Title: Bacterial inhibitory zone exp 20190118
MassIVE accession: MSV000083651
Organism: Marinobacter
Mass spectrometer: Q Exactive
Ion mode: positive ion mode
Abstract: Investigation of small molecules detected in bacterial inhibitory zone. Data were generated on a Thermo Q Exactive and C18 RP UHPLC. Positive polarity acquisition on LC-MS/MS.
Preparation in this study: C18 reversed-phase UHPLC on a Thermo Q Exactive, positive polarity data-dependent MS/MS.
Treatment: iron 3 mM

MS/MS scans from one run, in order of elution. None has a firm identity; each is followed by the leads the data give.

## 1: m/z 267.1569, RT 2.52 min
**abundant, above 33% of base peak** 267.156 [C13H24NaO4+ precursor]
**less abundant, 8-33%** 97.065 [C6H9O+] 123.080
**low abundance, below 8%** 75.019 79.055 [C6H7+] 81.070 [C6H9+] 85.065 [C5H9O+] 93.070 [C7H9+] 95.086 [C7H11+] 105.070 [C8H9+] 109.065 [C7H9O+] 109.101 [C8H13+] 111.044 [C6H7O2+] 111.080 [C7H11O+] 113.059 [C6H9O2+] 114.091 119.086 [C9H11+] 125.060 [C7H9O2+] 125.096 [C8H13O+] 131.118 139.075 [C8H11O2+] 147.080 [C10H11O+] 151.075 153.090 [C9H13O2+] 154.123 169.086 [C9H13O3+ (loss of C4H11NaO)] 171.117 [C13H15+ (loss of H9NaO4)] 177.941 178.086 191.105 [C10H16NaO2+ (loss of C3H8O2)] 199.179 207.138 [C13H19O2+ (loss of H5NaO2)] 209.117 231.137 249.148 257.081
Best ion formula, uncertain: C13H24NaO4+. (p = 0.50).
Candidates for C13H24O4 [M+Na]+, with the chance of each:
Diethyl azelate, CCOC(=O)CCCCCCCC(=O)OCC 12%
none of these 88%

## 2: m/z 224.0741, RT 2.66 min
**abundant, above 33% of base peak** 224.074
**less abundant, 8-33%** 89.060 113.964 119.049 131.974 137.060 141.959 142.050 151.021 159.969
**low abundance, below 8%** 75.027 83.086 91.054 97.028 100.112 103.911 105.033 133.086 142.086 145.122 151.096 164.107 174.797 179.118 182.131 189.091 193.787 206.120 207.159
Fragments with one fitting formula: 164.107 C10H14NO+, 137.060 C8H9O2+, 97.028 C5H5O2+, 91.054 C7H7+, 83.086 C6H11+.

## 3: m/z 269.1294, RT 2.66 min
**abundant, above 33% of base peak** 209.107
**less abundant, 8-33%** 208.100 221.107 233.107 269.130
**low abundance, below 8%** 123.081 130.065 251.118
Neutral losses: C2H4O2 to 209.107. Ranked ion formulas (unconfirmed): C16H17N2O2+ (score 0.70, explains 87%). If right, neutral C16H16N2O2, [M+H]+. If C16H17N2O2+: main product ions: 251.118 C16H15N2O+, 233.107 C16H13N2+, 221.107 C15H13N2+, 209.107 C14H13N2+, 130.065 C9H8N+.

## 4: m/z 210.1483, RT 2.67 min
**abundant, above 33% of base peak** 192.138 [C12H18NO+ (loss of H2O)] 210.149 [C12H20NO2+ precursor]
**less abundant, 8-33%** 122.060 [C7H8NO+ (loss of C5H12O)] 123.068
**low abundance, below 8%** 128.071 [C6H10NO2+ (loss of C6H10)] 136.076 [C8H10NO+ (loss of C4H10O)] 151.039
Best ion formula, uncertain: C12H20NO2+. (p = 0.62)

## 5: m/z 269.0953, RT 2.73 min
**abundant, above 33% of base peak** 121.028 [C7H5O2+] 149.074 [C5H13N2OS+] 192.066 [C10H10NO3+ (loss of C2H7NS)] 209.107
**less abundant, 8-33%** 136.022 [C7H6NS+] 269.095 [C12H17N2O3S+ precursor]
**low abundance, below 8%** 93.070 [C7H9+] 97.065 [C6H9O+] 107.085 [C8H11+] 115.075 [C6H11O2+] 123.080 195.100 197.114 208.099 221.107 233.108
C12H17N2O3S+; most likely C12H16N2O3S as [M+H]+. No structure assigned. (p = 0.82)

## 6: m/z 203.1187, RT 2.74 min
**abundant, above 33% of base peak** 97.076 [C5H9N2+] 107.049 [C7H7O+ (loss of C5H8N2)]
**less abundant, 8-33%** 105.034 [C7H5O+ (loss of C5H10N2)] 203.119 [C12H15N2O+ precursor]
C12H15N2O+; most likely C12H14N2O as [M+H]+. No structure assigned. (p = 0.89)

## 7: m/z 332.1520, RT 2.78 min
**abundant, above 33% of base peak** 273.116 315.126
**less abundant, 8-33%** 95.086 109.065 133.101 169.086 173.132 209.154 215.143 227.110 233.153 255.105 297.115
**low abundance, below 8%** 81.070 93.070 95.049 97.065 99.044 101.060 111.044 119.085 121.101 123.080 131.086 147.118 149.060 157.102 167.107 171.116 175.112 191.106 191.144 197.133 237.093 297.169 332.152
Neutral losses: NH3 to 315.126, H2O + NH3 to 297.115. Fragments with one fitting formula: 173.132 C13H17+, 171.116 C13H15+, 157.102 C12H13+, 133.101 C10H13+, 131.086 C10H11+, 121.101 C9H13+, 119.085 C9H11+, 111.044 C6H7O2+, 109.065 C7H9O+, 97.065 C6H9O+, 95.086 C7H11+, 93.070 C7H9+, 81.070 C6H9+. Ranked ion formulas (unconfirmed): C18H23ClN3O+ (score 0.42, explains 66%); C15H26NO5S+ (score 0.34, explains 87%).

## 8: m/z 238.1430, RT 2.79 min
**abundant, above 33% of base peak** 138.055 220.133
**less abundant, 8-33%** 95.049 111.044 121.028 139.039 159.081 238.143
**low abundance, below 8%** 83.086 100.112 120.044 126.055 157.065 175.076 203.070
Neutral losses: H2O to 220.133. Fragments with one fitting formula: 139.039 C7H7O3+, 138.055 C7H8NO2+, 126.055 C6H8NO2+, 111.044 C6H7O2+, 100.112 C6H14N+, 95.049 C6H7O+, 83.086 C6H11+.

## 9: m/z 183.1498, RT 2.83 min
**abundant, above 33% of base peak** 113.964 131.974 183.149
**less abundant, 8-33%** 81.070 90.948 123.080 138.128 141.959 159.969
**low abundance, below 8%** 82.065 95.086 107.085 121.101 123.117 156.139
Best ion formula, uncertain: C10H19N2O+. A better scan would help confirm this. Some main peaks are unassigned, so the spectrum may be mixed.

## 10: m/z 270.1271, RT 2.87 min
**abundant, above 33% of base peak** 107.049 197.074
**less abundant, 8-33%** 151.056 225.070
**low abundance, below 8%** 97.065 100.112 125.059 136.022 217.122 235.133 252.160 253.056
Neutral losses: C2H7N to 225.070. Fragments with one fitting formula: 107.049 C7H7O+. Ranked ion formulas (unconfirmed): C12H20N3O2S+ (score 0.25, explains 65%).

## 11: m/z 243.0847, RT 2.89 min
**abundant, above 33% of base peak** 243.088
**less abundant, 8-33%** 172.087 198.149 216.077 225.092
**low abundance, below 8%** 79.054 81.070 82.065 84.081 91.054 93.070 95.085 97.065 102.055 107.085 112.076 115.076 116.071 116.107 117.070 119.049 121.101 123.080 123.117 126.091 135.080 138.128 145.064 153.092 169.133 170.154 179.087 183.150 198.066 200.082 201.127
Fragments with one fitting formula: 172.087 C10H10N3+, 145.064 C10H9O+, 135.080 C9H11O+, 117.070 C9H9+, 115.076 C6H11O2+, 112.076 C6H10NO+, 107.085 C8H11+, 102.055 C4H8NO2+, 97.065 C6H9O+, 95.085 C7H11+, 93.070 C7H9+, 91.054 C7H7+, 84.081 C5H10N+, 82.065 C5H8N+, 81.070 C6H9+, 79.054 C6H7+.

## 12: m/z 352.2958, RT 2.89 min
**abundant, above 33% of base peak** 126.091 [C7H12NO+] 138.128 [C9H16N+] 140.107 [C8H14NO+] 197.165 [C11H21N2O+]
**less abundant, 8-33%** 81.070 [C6H9+] 82.065 [C5H8N+] 84.044 [C4H6NO+] 84.081 [C5H10N+] 97.065 [C6H9O+] 98.096 [C6H12N+] 101.060 [C5H9O2+] 114.091 [C6H12NO+] 121.101 [C9H13+] 123.117 [C9H15+] 154.123 [C9H16NO+] 182.154 [C11H20NO+] 295.238 [C17H31N2O2+ (loss of C3H7N)]
**low abundance, below 8%** 79.055 [C6H7+] 93.070 [C7H9+] 96.081 [C6H10N+] 105.034 [C7H5O+] 107.049 [C7H7O+] 109.065 [C7H9O+] 113.060 [C6H9O2+] 123.080 124.112 [C8H14N+] 131.070 141.102 [C7H13N2O+] 183.149 [C10H19N2O+]
C20H38N3O2+; most likely C20H37N3O2 as [M+H]+. No structure assigned. (p = 0.86)

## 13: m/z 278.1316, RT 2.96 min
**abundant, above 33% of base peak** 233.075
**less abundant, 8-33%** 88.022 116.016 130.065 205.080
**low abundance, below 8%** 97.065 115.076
Neutral losses: C2H7N to 233.075. Fragments with one fitting formula: 130.065 C9H8N+. Ranked ion formulas (unconfirmed): C14H20N3OS+ (score 0.19, explains 89%).

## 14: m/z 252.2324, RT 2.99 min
**abundant, above 33% of base peak** 252.232 [C16H30NO+ precursor]
**less abundant, 8-33%** 81.070 [C6H9+] 95.086 [C7H11+] 216.048 234.058
**low abundance, below 8%** 79.054 [C6H7+] 83.086 [C6H11+] 85.065 [C5H9O+] 91.054 [C7H7+] 93.070 [C7H9+] 97.065 [C6H9O+] 99.080 [C6H11O+] 105.034 105.070 [C8H9+] 107.085 [C8H11+] 109.101 [C8H13+] 111.081 [C7H11O+] 119.086 [C9H11+] 121.101 [C9H13+] 123.117 [C9H15+] 124.084 129.091 133.101 [C10H13+] 137.096 [C9H13O+] 137.133 [C10H17+] 147.081 147.117 149.133 [C11H17+] 152.070 174.037 175.075 182.191 [C12H24N+ (loss of C4H6O)] 188.053 189.165 [C14H21+ (loss of C2H9NO)] 207.173 234.150
C16H30NO+; most likely C16H29NO as [M+H]+. No structure assigned. A better scan would help confirm this. (p = 0.72)

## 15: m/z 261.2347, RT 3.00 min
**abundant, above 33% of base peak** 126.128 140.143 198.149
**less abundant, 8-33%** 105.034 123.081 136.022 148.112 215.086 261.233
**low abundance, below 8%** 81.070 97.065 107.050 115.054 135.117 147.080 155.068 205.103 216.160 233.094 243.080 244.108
Unassigned.
